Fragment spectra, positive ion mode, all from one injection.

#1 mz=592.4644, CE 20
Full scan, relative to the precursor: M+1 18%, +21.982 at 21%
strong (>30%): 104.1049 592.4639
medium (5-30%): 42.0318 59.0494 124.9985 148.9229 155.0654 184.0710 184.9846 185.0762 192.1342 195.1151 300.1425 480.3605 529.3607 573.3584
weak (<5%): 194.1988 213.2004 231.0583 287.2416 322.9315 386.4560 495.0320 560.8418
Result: The ion is C32H67NO6P+. Retention time: 1011 s.

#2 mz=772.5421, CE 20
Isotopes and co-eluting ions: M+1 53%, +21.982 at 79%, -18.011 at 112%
strong (>30%): 184.0713 [C5H15NO4P+]
medium (5-30%): 185.0757 756.5447 772.5412 [C42H79NO9P+ (precursor)]
weak (<5%): 86.0952 104.1063 124.9976 597.4781 758.5577 759.5688 770.5569
Result: Likely the lipid PC 34:3;O (C42H78NO9P, [M+H]+). Retention time: 1011 s.

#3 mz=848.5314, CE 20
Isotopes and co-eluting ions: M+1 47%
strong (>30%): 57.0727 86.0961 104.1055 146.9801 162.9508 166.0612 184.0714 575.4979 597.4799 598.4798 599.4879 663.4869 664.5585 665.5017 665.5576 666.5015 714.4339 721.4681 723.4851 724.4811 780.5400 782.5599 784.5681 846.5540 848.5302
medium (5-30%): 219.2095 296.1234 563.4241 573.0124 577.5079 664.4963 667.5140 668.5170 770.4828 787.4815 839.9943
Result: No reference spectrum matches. Formula: undetermined. Small ions: 86.0961 C5H12N+. Retention time: 1011 s.

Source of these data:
Species: Homo sapiens
Instrument: Bruker TIMS tof MS
Preparation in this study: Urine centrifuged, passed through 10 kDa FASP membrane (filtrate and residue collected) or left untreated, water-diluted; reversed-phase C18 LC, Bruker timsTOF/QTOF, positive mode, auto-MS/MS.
Material: urine
Extract: FASP residue (concentrate)
Run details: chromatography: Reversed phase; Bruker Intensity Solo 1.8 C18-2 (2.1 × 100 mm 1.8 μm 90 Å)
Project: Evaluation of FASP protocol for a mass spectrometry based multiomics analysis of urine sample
